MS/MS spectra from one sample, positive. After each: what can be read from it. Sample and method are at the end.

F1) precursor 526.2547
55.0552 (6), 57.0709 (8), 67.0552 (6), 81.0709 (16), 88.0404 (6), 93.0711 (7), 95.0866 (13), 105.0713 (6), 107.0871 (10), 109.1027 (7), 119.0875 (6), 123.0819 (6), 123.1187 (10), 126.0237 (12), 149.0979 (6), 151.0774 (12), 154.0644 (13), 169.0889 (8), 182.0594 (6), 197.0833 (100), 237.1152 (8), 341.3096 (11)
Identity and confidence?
Fragments with one fitting formula: 95.0866 C7H11+, 93.0711 C7H9+, 88.0404 C3H6NO2+, 81.0709 C6H9+, 67.0552 C5H7+, 57.0709 C4H9+, 55.0552 C4H7+. Formula: undetermined. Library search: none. Retention 6.9 min.

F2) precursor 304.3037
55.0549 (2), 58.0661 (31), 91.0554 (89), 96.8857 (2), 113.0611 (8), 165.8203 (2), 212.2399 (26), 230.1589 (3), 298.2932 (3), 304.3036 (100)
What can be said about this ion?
Fragments with one fitting formula: 91.0554 C7H7+, 58.0661 C3H8N+. Formula: undetermined. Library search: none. Retention 6.7 min.

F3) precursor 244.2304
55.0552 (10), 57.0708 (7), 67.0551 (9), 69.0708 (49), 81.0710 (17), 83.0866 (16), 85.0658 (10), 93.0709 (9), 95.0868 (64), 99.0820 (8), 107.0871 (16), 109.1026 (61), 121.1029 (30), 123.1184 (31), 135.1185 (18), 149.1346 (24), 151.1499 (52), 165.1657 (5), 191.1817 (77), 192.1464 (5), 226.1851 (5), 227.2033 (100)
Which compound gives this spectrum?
Losses from the precursor: NH3 to 227.2033. Formula: undetermined. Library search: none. Retention 6.8 min.

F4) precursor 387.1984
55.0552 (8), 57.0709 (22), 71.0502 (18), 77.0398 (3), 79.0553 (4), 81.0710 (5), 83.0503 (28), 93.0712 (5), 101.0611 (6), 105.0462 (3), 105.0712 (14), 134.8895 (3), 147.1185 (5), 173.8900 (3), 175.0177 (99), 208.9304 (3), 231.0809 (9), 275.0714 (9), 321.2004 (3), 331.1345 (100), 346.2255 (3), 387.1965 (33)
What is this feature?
Losses from the precursor: C4H8 to 331.1345. Fragments with one fitting formula: 83.0503 C5H7O+, 81.0710 C6H9+, 71.0502 C4H7O+, 57.0709 C4H9+, 55.0552 C4H7+. Formula: undetermined. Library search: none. Retention 6.7 min.

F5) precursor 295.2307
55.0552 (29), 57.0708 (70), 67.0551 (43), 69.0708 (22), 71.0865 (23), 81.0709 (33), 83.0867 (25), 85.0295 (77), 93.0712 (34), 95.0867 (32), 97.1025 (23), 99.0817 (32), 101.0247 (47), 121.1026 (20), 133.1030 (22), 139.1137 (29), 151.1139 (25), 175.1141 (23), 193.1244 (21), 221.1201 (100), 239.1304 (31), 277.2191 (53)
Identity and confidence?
Losses from the precursor: H2O to 277.2191. Fragments with one fitting formula: 95.0867 C7H11+, 85.0295 C4H5O2+, 83.0867 C6H11+, 81.0709 C6H9+, 71.0865 C5H11+, 69.0708 C5H9+, 67.0551 C5H7+, 57.0708 C4H9+, 55.0552 C4H7+. Formula: undetermined. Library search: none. Retention 6.8 min.

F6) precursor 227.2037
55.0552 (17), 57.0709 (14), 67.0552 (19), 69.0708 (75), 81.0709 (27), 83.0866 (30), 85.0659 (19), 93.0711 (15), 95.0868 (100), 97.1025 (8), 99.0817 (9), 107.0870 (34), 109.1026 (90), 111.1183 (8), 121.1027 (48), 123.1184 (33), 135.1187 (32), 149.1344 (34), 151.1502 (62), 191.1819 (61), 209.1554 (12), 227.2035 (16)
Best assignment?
Losses from the precursor: 2 H2O to 191.1819. Fragments with one fitting formula: 83.0866 C6H11+. Formula: undetermined. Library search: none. Retention 6.9 min.

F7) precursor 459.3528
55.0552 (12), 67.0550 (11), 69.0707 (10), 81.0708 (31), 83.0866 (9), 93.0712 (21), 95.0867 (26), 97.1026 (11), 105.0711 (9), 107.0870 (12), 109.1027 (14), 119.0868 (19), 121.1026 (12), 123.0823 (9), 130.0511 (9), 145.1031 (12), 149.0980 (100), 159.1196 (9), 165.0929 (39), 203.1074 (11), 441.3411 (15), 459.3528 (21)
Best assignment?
Losses from the precursor: H2O to 441.3411. Fragments with one fitting formula: 95.0867 C7H11+, 83.0866 C6H11+, 81.0708 C6H9+, 69.0707 C5H9+, 67.0550 C5H7+, 55.0552 C4H7+. Formula: undetermined. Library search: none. Retention 6.9 min.

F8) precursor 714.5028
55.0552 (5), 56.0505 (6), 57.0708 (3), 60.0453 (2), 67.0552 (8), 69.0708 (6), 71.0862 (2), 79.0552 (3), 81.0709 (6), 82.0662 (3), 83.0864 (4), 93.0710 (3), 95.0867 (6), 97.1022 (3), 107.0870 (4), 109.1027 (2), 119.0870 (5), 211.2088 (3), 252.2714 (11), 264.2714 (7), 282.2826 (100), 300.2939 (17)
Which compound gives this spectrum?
Fragments with one fitting formula: 95.0867 C7H11+, 81.0709 C6H9+, 69.0708 C5H9+, 67.0552 C5H7+, 56.0505 C3H6N+, 55.0552 C4H7+. Formula: undetermined. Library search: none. Retention 6.7 min.

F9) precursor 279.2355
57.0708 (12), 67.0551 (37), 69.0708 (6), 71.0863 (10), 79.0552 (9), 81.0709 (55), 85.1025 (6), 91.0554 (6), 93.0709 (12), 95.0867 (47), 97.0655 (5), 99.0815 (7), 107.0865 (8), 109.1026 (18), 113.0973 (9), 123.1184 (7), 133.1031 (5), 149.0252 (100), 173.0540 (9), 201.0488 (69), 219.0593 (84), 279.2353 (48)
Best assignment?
Fragments with one fitting formula: 79.0552 C6H7+, 71.0863 C5H11+, 69.0708 C5H9+, 67.0551 C5H7+, 57.0708 C4H9+. Formula: undetermined. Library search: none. Retention 6.8 min.

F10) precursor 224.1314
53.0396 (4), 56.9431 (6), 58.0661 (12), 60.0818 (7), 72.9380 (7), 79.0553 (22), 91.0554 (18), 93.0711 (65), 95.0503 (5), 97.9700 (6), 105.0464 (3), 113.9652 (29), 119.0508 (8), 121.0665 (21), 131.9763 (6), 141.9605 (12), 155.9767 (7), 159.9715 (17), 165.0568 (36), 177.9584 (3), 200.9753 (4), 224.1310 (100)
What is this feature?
Losses from the precursor: C3H9N to 165.0568. Fragments with one fitting formula: 60.0818 C3H10N+, 58.0661 C3H8N+. Formula: undetermined. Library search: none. Retention 6.9 min.

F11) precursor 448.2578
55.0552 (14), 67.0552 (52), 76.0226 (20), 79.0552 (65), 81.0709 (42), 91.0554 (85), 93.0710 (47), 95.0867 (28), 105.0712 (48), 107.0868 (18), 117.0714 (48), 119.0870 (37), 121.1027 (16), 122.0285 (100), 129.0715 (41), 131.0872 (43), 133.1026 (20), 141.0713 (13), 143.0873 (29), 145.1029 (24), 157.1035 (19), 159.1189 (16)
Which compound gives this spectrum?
Fragments with one fitting formula: 95.0867 C7H11+, 93.0710 C7H9+, 91.0554 C7H7+, 81.0709 C6H9+, 79.0552 C6H7+, 67.0552 C5H7+, 55.0552 C4H7+. Formula: undetermined. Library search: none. Retention 6.8 min.

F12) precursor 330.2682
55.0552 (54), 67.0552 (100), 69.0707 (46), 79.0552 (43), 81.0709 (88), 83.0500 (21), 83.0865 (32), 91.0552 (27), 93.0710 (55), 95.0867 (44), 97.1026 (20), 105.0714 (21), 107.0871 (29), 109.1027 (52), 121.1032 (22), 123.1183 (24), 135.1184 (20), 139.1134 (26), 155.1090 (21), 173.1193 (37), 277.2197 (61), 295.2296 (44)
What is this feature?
Losses from the precursor: H2O + NH3 to 295.2296. Fragments with one fitting formula: 95.0867 C7H11+, 93.0710 C7H9+, 91.0552 C7H7+, 83.0865 C6H11+, 83.0500 C5H7O+, 81.0709 C6H9+, 79.0552 C6H7+, 69.0707 C5H9+, 67.0552 C5H7+, 55.0552 C4H7+. Formula: undetermined. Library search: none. Retention 6.8 min.

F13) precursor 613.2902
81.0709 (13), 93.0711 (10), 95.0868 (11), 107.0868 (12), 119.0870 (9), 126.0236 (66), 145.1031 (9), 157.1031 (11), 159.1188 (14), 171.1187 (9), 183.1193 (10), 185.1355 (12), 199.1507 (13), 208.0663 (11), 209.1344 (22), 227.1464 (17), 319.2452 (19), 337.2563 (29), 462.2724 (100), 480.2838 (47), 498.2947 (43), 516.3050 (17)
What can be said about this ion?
Fragments with one fitting formula: 81.0709 C6H9+. Formula: undetermined. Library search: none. Retention 6.8 min.

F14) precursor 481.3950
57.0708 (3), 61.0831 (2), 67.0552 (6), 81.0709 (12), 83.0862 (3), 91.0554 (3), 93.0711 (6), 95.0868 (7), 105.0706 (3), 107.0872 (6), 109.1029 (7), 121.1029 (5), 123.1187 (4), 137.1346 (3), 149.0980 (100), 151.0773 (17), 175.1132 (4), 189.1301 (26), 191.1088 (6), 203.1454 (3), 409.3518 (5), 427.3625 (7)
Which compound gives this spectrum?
Fragments with one fitting formula: 93.0711 C7H9+, 81.0709 C6H9+, 67.0552 C5H7+. Formula: undetermined. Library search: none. Retention 6.8 min.

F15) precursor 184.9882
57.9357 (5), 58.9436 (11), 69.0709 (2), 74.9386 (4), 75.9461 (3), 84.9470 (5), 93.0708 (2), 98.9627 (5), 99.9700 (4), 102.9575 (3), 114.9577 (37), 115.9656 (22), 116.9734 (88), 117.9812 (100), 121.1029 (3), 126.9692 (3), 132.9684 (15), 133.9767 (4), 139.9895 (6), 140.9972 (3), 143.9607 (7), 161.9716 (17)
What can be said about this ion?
Reads as inorganic or metal-containing ion. Retention 6.7 min.

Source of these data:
Sample origin: Mus musculus
Mass spectrometer: Q Exactive
Title: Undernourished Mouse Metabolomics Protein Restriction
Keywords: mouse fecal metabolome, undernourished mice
